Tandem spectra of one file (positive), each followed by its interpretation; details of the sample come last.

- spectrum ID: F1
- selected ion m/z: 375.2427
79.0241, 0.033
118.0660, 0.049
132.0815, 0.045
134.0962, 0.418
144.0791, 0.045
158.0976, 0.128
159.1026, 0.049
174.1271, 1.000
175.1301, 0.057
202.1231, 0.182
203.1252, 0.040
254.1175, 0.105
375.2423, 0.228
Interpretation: Low-mass fragments fit 174.1271 C12H16N+, 134.0962 C9H12N+. Elutes at 577 s.

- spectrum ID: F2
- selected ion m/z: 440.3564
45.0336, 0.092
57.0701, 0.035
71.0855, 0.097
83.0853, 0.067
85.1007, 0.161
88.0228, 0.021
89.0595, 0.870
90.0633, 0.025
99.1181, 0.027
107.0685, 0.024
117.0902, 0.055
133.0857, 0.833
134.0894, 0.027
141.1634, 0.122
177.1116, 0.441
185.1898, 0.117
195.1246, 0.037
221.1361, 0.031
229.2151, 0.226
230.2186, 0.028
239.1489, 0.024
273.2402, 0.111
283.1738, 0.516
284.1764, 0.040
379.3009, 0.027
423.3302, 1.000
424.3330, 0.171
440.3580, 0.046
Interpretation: [M+NH4]+ of C22H46O7; a weak lead is CCCCCCCCCCOCCOCCOCCOCCOCCOCCO or something close to it. Elutes at 584 s.
Annotated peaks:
- 440.3580 = precursor
- 423.3302 = C22H47O7+ (loss of NH3)
- 283.1738 = C12H27O7+
- 229.2151 = C14H29O2+
- 185.1898 = C12H25O+
- 177.1116 = C8H17O4+
- 141.1634 = C10H21+
- 133.0857 = C6H13O3+
- 117.0902 = C6H13O2+
- 89.0595 = C4H9O2+
- 85.1007 = C6H13+
- 83.0853 = C6H11+
- 71.0855 = C5H11+
- 45.0336 = C2H5O+
Chance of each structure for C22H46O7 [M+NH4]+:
- CCCCCCCCCCOCCOCCOCCOCCOCCOCCO (0.42)
- CCCCCCCCC(C)OCCOCCOCCOCCOCCOCCO (in silico) (0.05)
- CCCCCC(CCC)COCCOCCOCCOCCOCCOCCO (0.05)
- other (0.48)

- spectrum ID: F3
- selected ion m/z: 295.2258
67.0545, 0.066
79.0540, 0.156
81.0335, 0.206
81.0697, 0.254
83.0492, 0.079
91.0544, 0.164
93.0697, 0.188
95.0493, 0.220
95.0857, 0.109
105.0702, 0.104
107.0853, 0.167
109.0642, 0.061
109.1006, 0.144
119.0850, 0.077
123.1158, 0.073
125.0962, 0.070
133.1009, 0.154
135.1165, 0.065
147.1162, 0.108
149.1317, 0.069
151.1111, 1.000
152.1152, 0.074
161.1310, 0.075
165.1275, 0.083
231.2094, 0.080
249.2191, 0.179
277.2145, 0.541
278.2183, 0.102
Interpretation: A weak lead: FA 18:3;O, C18H30O3, [M+H]+. Elutes at 587 s.
Annotated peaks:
- 277.2145 = C18H29O2+ (loss of H2O)
- 231.2094 = C17H27+ (loss of CH2O2 + H2O)
- 165.1275 = C11H17O+
- 151.1111 = C10H15O+
- 149.1317 = C11H17+
- 147.1162 = C11H15+
- 135.1165 = C10H15+
- 133.1009 = C10H13+
- 125.0962 = C8H13O+
- 123.1158 = C9H15+
- 119.0850 = C9H11+
- 109.1006 = C8H13+
- 109.0642 = C7H9O+
- 107.0853 = C8H11+
- 105.0702 = C8H9+
- 95.0857 = C7H11+
- 95.0493 = C6H7O+
- 93.0697 = C7H9+
- 91.0544 = C7H7+
- 83.0492 = C5H7O+
- 81.0697 = C6H9+
- 81.0335 = C5H5O+
- 79.0540 = C6H7+
- 67.0545 = C5H7+

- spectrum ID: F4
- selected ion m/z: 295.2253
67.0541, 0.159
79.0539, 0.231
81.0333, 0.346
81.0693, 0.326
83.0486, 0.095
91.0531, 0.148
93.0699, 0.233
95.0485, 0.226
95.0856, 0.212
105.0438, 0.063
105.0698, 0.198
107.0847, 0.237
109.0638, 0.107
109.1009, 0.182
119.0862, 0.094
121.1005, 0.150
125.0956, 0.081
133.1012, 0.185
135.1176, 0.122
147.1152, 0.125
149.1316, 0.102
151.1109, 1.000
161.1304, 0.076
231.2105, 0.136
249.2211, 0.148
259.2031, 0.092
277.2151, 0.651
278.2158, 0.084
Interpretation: Probably FA 18:3;O, C18H30O3, as [M+H]+. Elutes at 587 s.
Annotated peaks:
- 277.2151 = C18H29O2+ (loss of H2O)
- 249.2211 = C17H29O+ (loss of CH2O2)
- 231.2105 = C17H27+ (loss of CH2O2 + H2O)
- 151.1109 = C10H15O+
- 149.1316 = C11H17+
- 133.1012 = C10H13+
- 125.0956 = C8H13O+
- 121.1005 = C9H13+
- 119.0862 = C9H11+
- 109.1009 = C8H13+
- 109.0638 = C7H9O+
- 107.0847 = C8H11+
- 105.0698 = C8H9+
- 95.0856 = C7H11+
- 95.0485 = C6H7O+
- 93.0699 = C7H9+
- 91.0531 = C7H7+
- 83.0486 = C5H7O+
- 81.0693 = C6H9+
- 81.0333 = C5H5O+
- 79.0539 = C6H7+
- 67.0541 = C5H7+

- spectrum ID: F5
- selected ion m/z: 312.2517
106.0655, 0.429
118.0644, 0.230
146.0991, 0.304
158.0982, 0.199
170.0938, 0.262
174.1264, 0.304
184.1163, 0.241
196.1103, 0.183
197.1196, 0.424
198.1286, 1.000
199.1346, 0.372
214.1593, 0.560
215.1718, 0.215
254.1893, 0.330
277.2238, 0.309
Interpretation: Low-mass fragments fit 106.0655 C7H8N+. Elutes at 591 s.

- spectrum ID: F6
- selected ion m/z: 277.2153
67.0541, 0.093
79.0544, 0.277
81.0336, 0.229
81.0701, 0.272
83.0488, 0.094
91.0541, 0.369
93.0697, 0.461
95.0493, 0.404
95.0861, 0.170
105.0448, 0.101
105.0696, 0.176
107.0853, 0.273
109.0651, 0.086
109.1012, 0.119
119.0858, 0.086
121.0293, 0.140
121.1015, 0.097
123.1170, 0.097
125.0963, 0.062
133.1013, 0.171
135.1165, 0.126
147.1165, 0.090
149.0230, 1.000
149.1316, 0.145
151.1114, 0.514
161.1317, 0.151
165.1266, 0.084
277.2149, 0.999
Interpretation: Ion formula C18H29O2+; adduct and structure open. Elutes at 591 s.
Annotated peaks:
- 277.2149 = precursor
- 165.1266 = C11H17O+
- 161.1317 = C12H17+
- 151.1114 = C10H15O+
- 149.1316 = C11H17+
- 147.1165 = C11H15+
- 135.1165 = C10H15+
- 133.1013 = C10H13+
- 125.0963 = C8H13O+
- 123.1170 = C9H15+
- 121.1015 = C9H13+
- 119.0858 = C9H11+
- 109.1012 = C8H13+
- 109.0651 = C7H9O+
- 107.0853 = C8H11+
- 105.0696 = C8H9+
- 95.0861 = C7H11+
- 95.0493 = C6H7O+
- 93.0697 = C7H9+
- 91.0541 = C7H7+
- 83.0488 = C5H7O+
- 81.0701 = C6H9+
- 81.0336 = C5H5O+
- 79.0544 = C6H7+
- 67.0541 = C5H7+

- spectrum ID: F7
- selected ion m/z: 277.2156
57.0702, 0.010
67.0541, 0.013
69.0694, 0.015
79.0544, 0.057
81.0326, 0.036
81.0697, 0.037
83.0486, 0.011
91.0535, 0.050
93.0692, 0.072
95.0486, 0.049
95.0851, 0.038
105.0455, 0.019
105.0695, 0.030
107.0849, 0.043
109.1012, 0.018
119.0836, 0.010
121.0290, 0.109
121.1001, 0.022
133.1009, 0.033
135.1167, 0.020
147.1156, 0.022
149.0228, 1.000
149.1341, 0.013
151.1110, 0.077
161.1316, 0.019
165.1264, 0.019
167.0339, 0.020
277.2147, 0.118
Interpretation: Ion formula C18H29O2+; adduct and structure open. Much of the strong signal is not assigned to this ion. Elutes at 592 s.

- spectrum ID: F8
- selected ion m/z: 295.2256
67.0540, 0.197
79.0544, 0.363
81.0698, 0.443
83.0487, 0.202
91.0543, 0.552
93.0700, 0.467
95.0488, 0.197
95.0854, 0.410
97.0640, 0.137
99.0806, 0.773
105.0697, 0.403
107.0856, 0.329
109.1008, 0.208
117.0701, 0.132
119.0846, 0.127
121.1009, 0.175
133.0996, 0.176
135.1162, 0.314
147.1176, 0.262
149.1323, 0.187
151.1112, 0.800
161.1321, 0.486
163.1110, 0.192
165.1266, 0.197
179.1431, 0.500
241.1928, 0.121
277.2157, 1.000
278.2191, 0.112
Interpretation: A weak lead: FA 18:3;O, C18H30O3, [M+H]+. Elutes at 595 s.
Annotated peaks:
- 277.2157 = C18H29O2+ (loss of H2O)
- 179.1431 = C12H19O+
- 165.1266 = C11H17O+
- 163.1110 = C11H15O+
- 161.1321 = C12H17+
- 151.1112 = C10H15O+
- 149.1323 = C11H17+
- 135.1162 = C10H15+
- 121.1009 = C9H13+
- 119.0846 = C9H11+
- 117.0701 = C9H9+
- 109.1008 = C8H13+
- 107.0856 = C8H11+
- 105.0697 = C8H9+
- 99.0806 = C6H11O+
- 97.0640 = C6H9O+
- 95.0854 = C7H11+
- 95.0488 = C6H7O+
- 93.0700 = C7H9+
- 91.0543 = C7H7+
- 83.0487 = C5H7O+
- 81.0698 = C6H9+
- 79.0544 = C6H7+
- 67.0540 = C5H7+

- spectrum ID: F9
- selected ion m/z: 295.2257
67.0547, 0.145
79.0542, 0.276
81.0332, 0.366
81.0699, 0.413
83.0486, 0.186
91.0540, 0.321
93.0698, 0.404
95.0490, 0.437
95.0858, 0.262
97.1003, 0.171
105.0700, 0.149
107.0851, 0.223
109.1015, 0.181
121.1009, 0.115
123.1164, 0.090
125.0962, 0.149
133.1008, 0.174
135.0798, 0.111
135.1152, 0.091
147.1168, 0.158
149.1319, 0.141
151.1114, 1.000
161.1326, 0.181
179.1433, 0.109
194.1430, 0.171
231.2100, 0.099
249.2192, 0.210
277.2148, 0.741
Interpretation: A weak lead: FA 18:3;O, C18H30O3, [M+H]+. Elutes at 600 s.
Annotated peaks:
- 277.2148 = C18H29O2+ (loss of H2O)
- 231.2100 = C17H27+ (loss of CH2O2 + H2O)
- 179.1433 = C12H19O+
- 161.1326 = C12H17+
- 151.1114 = C10H15O+
- 149.1319 = C11H17+
- 147.1168 = C11H15+
- 135.0798 = C9H11O+
- 133.1008 = C10H13+
- 125.0962 = C8H13O+
- 123.1164 = C9H15+
- 121.1009 = C9H13+
- 109.1015 = C8H13+
- 107.0851 = C8H11+
- 105.0700 = C8H9+
- 97.1003 = C7H13+
- 95.0858 = C7H11+
- 95.0490 = C6H7O+
- 93.0698 = C7H9+
- 91.0540 = C7H7+
- 83.0486 = C5H7O+
- 81.0699 = C6H9+
- 81.0332 = C5H5O+
- 79.0542 = C6H7+
- 67.0547 = C5H7+

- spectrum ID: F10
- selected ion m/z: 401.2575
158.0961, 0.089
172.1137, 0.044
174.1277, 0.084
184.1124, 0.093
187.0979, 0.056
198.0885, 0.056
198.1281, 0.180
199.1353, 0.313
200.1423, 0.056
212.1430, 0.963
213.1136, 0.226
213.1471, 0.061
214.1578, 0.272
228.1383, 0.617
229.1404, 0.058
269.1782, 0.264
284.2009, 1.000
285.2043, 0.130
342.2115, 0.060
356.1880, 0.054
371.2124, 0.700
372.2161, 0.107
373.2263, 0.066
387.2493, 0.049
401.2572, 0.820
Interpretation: Ion formula probably C27H33N2O+. Elutes at 600 s.
Annotated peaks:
- 401.2572 = precursor
- 373.2263 = C25H29N2O+ (loss of C2H4)
- 371.2124 = C25H27N2O+ (loss of C2H6)
- 284.2009 = C19H26NO+
- 228.1383 = C15H18NO+
- 214.1578 = C15H20N+
- 213.1136 = C14H15NO+•
- 212.1430 = C15H18N+
- 200.1423 = C14H18N+
- 199.1353 = C14H17N+•
- 198.1281 = C14H16N+
- 184.1124 = C13H14N+
- 174.1277 = C12H16N+
- 158.0961 = C11H12N+

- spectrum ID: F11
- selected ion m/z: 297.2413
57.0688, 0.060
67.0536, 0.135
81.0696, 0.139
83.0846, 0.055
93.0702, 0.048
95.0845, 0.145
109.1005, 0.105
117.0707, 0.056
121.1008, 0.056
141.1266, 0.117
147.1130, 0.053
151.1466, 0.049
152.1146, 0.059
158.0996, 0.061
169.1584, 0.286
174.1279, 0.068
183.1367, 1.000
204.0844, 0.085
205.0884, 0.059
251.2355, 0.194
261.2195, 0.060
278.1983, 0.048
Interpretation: Likely formula C18H32O3 ([M+H]+, ion C18H33O3+). Elutes at 603 s.
Annotated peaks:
- 261.2195 = C18H29O+ (loss of 2 H2O)
- 251.2355 = C17H31O+ (loss of CH2O2)
- 183.1367 = C11H19O2+
- 169.1584 = C11H21O+
- 141.1266 = C9H17O+
- 121.1008 = C9H13+
- 109.1005 = C8H13+
- 95.0845 = C7H11+
- 93.0702 = C7H9+
- 83.0846 = C6H11+
- 81.0696 = C6H9+
- 67.0536 = C5H7+
- 57.0688 = C4H9+

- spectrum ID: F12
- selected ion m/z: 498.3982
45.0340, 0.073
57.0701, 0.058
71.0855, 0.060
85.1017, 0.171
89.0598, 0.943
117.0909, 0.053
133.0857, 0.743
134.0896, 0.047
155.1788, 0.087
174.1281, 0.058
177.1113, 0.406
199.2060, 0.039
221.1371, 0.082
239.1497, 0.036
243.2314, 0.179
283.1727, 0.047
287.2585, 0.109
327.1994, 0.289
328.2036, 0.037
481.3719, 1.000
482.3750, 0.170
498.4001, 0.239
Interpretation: [M+NH4]+ of C25H52O8; a weak lead is CCCCCCCCCCCOCCOCCOCCOCCOCCOCCOCCO or something close to it. Likely class: Organooxygen compounds. Elutes at 606 s.
Annotated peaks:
- 498.4001 = precursor
- 481.3719 = C25H53O8+ (loss of NH3)
- 327.1994 = C14H31O8+
- 243.2314 = C15H31O2+
- 221.1371 = C10H21O5+
- 177.1113 = C8H17O4+
- 174.1281 = C12H16N+
- 155.1788 = C11H23+
- 133.0857 = C6H13O3+
- 117.0909 = C6H13O2+
- 89.0598 = C4H9O2+
- 85.1017 = C6H13+
- 71.0855 = C5H11+
- 57.0701 = C4H9+
- 45.0340 = C2H5O+
Chance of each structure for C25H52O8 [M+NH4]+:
- CCCCCCCCCCCOCCOCCOCCOCCOCCOCCOCCO (0.53)
- other (0.47)

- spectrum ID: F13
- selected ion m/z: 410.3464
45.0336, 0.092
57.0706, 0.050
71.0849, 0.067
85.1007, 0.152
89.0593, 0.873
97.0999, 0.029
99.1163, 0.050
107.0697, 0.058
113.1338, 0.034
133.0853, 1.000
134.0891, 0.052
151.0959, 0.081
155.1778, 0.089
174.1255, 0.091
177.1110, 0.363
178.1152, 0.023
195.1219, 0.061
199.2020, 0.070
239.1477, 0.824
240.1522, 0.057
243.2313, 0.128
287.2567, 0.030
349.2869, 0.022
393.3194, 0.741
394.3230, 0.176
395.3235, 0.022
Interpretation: [M+NH4]+ of C21H44O6; a weak lead is 2-[2-[2-[2-(2-undecoxyethoxy)ethoxy]ethoxy]ethoxy]ethanol, CCCCCCCCCCCOCCOCCOCCOCCOCCO or something close to it. Likely class: Organooxygen compounds. Elutes at 608 s.
Annotated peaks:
- 393.3194 = C21H45O6+ (loss of NH3)
- 239.1477 = C10H23O6+
- 195.1219 = C8H19O5+
- 151.0959 = C6H15O4+
- 107.0697 = C4H11O3+
- 99.1163 = C7H15+
- 85.1007 = C6H13+
- 71.0849 = C5H11+
- 57.0706 = C4H9+
- 45.0336 = C2H5O+
Chance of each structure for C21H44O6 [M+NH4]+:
- 2-[2-[2-[2-(2-undecoxyethoxy)ethoxy]ethoxy]ethoxy]ethanol, CCCCCCCCCCCOCCOCCOCCOCCOCCO (0.65)
- CC(C)CCCCCCCCOCCOCCOCCOCCOCCO (0.05)
- other (0.30)

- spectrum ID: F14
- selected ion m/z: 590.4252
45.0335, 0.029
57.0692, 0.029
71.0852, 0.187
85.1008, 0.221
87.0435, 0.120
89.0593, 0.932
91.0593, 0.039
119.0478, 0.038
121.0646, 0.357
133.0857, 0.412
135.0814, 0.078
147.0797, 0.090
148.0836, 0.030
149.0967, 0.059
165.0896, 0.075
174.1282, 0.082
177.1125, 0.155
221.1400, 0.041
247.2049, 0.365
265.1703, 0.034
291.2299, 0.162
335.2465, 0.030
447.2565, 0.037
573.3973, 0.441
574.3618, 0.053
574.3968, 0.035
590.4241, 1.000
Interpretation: [M+NH4]+ of C31H56O9; a weak lead is CCCCCCCCCc1ccc(OCCOCCOCCOCCOCCOCCOCCOCCO)cc1 or something close to it. Likely class: Phenol ethers. Elutes at 611 s.
Annotated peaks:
- 590.4241 = precursor
- 573.3973 = C31H57O9+ (loss of NH3)
- 291.2299 = C19H31O2+
- 247.2049 = C17H27O+
- 174.1282 = C12H16N+
- 165.0896 = C10H13O2+
- 149.0967 = C10H13O+
- 147.0797 = C10H11O+
- 121.0646 = C8H9O+
- 87.0435 = C4H7O2+
- 85.1008 = C6H13+
- 71.0852 = C5H11+
Chance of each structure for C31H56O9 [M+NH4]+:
- CCCCCCCCCc1ccc(OCCOCCOCCOCCOCCOCCOCCOCCO)cc1 (0.42)
- CCCCCCC(C)(C)c1ccc(OCCOCCOCCOCCOCCOCCOCCOCCO)cc1 (0.07)
- CCC(C)CCC(CC)c1ccc(OCCOCCOCCOCCOCCOCCOCCOCCO)cc1 (0.03)
- other (0.48)

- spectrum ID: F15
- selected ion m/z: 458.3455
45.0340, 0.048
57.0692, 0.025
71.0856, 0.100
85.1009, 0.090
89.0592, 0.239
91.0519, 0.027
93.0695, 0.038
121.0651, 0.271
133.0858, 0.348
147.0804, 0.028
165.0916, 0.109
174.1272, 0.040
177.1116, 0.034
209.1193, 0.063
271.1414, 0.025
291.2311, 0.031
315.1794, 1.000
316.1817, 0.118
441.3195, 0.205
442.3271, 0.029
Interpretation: [M+NH4]+ of C25H44O6; a weak lead is CCCCCCCCCc1ccc(OCCOCCOCCOCCOCCO)cc1 or something close to it. Likely class: Benzene and substituted derivatives. Elutes at 612 s.
Annotated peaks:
- 441.3195 = C25H45O6+ (loss of NH3)
- 315.1794 = C16H27O6+
- 174.1272 = C12H16N+
- 121.0651 = C8H9O+
- 85.1009 = C6H13+
- 71.0856 = C5H11+
- 45.0340 = C2H5O+
Chance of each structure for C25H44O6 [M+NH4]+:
- CCCCCCC(C)(C)c1ccc(OCCOCCOCCOCCOCCO)cc1 (0.28)
- CCCCCCCCCc1ccc(OCCOCCOCCOCCOCCO)cc1 (0.14)
- other (0.58)

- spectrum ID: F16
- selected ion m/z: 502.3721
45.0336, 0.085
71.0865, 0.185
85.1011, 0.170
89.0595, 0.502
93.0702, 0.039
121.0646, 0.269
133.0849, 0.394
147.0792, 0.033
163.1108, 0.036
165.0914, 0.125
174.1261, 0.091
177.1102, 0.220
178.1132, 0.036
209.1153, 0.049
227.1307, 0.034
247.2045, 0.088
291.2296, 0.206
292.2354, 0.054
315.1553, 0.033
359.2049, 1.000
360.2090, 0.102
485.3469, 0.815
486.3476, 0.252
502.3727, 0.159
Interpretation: [M+NH4]+ of C27H48O7; a weak lead is CCCCCCCCCc1ccc(OCCOCCOCCOCCOCCOCCO)cc1 or something close to it. Likely class: Benzene and substituted derivatives. Elutes at 613 s.
Annotated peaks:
- 502.3727 = precursor
- 485.3469 = C27H49O7+ (loss of NH3)
- 359.2049 = C18H31O7+
- 247.2045 = C17H27O+
- 165.0914 = C10H13O2+
- 121.0646 = C8H9O+
- 85.1011 = C6H13+
- 45.0336 = C2H5O+
Chance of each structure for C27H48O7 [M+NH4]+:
- CCCCCCC(C)(C)c1ccc(OCCOCCOCCOCCOCCOCCO)cc1 (0.21)
- CCCCCCCCCc1ccc(OCCOCCOCCOCCOCCOCCO)cc1 (0.14)
- other (0.65)

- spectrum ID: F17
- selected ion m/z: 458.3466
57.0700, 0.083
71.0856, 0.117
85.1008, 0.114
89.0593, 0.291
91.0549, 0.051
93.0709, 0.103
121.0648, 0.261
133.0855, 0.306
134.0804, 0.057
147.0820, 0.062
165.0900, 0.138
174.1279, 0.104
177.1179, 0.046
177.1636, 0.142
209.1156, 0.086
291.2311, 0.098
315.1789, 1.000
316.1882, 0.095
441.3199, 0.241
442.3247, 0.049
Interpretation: [M+NH4]+ of C25H44O6; a weak lead is CCCCCCCCCc1ccc(OCCOCCOCCOCCOCCO)cc1 or something close to it. Likely class: Benzene and substituted derivatives. Elutes at 614 s.
Annotated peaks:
- 441.3199 = C25H45O6+ (loss of NH3)
- 315.1789 = C16H27O6+
- 177.1636 = C13H21+
- 174.1279 = C12H16N+
- 165.0900 = C10H13O2+
- 121.0648 = C8H9O+
- 91.0549 = C7H7+
- 85.1008 = C6H13+
- 71.0856 = C5H11+
- 57.0700 = C4H9+
Chance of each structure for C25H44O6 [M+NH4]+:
- CCCCCCC(C)(C)c1ccc(OCCOCCOCCOCCOCCO)cc1 (0.28)
- CCCCCCCCCc1ccc(OCCOCCOCCOCCOCCO)cc1 (0.14)
- other (0.58)

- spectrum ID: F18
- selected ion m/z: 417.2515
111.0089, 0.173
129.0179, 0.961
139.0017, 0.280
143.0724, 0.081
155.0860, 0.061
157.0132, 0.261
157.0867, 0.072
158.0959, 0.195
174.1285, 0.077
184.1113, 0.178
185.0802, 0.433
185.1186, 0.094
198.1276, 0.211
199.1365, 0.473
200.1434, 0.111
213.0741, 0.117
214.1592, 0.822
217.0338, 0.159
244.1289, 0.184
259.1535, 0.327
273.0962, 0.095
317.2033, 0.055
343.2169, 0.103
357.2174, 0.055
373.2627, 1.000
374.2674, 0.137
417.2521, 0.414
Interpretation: Losses from the precursor: CO2 to 373.2627. Low-mass fragments fit 158.0959 C11H12N+, 157.0132 C6H5O5+. Elutes at 617 s.

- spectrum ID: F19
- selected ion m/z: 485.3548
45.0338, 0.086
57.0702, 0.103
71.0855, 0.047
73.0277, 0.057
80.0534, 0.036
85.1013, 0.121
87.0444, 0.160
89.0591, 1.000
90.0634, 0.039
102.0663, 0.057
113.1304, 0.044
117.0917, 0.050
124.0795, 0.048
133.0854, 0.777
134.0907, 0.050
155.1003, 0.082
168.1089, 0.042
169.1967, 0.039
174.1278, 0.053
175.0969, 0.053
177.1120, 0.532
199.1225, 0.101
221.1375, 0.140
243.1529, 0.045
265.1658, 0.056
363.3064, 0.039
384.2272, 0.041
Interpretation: Low-mass fragments fit 174.1278 C12H16N+, 133.0854 C6H13O3+, 89.0591 C4H9O2+, 87.0444 C4H7O2+, 85.1013 C6H13+, 73.0277 C3H5O2+, 57.0702 C4H9+, 45.0338 C2H5O+. Commonly read as 133.0854 (polyethylene glycol unit), 89.0591 (polyethylene glycol unit), though other structures fit. Elutes at 619 s.

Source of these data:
Acquired on: ESI-qQTOF Impact II
Run details: run type: medium control; method: positive mode UPLC-MS/MS; extract: ethyl acetate crude extract; medium: A1 medium
Data set: Streptomyces sp. BRA-346 ChemicalElicitation Sup
MassIVE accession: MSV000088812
